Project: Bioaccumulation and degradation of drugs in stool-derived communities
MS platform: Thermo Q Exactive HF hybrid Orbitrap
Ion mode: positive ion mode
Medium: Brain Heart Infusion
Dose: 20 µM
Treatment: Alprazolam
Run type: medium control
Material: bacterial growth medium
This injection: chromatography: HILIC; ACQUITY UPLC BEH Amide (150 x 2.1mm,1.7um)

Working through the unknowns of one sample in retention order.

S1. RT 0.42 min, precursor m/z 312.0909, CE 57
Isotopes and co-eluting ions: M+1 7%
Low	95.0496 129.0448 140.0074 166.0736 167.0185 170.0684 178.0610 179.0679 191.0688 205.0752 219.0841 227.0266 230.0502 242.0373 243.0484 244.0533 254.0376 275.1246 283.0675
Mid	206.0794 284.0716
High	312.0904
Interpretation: Fragments with one fitting formula: 129.0448 C8H5N2+, 95.0496 C6H7O+.

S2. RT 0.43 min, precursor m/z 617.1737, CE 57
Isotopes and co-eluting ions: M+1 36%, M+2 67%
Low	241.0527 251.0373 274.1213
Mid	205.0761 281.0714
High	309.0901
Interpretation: [2M+H]+ of C17H13ClN4; best candidate, uncertain: alprazolam, Cc1nnc2n1-c1ccc(Cl)cc1C(c1ccccc1)=NC2. Likely class: Benzodiazepines. Another ion of the same compound would help confirm this. (p = 0.66).
Assigned peaks: 205.0761 = C14H9N2+

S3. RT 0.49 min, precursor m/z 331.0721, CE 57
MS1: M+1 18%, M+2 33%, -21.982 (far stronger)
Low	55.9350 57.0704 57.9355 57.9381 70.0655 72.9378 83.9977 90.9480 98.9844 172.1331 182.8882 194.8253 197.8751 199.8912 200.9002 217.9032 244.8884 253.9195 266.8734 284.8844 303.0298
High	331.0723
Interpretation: Composition C17H13ClN4Na+; not identified further. Another ion of the same compound would help confirm this.

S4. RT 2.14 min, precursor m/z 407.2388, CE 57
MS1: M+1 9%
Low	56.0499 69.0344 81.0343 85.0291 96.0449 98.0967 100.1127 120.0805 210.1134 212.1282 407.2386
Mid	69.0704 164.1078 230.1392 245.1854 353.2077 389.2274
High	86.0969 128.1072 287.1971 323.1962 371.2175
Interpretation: Ion C18H35N2O8+, likely [M+H]+ of C18H34N2O8; structure open. (p = 0.96).
Assigned peaks: 56.0499 = C3H6N+; 69.0344 = C4H5O+; 69.0704 = C5H9+; 81.0343 = C5H5O+; 85.0291 = C4H5O2+; 86.0969 = C5H12N+; 96.0449 = C5H6NO+; 98.0967 = C6H12N+; 100.1127 = C6H14N+; 120.0805 = C8H10N+; 128.1072 = C7H14NO+; 164.1078 = C10H14NO+; 210.1134 = C11H16NO3+; 212.1282 = C11H18NO3+; 230.1392 = C11H20NO4+; 287.1971 = C14H27N2O4+; 353.2077 = C18H29N2O5+ (loss of 3 H2O); 407.2386 = C18H35N2O8+ precursor
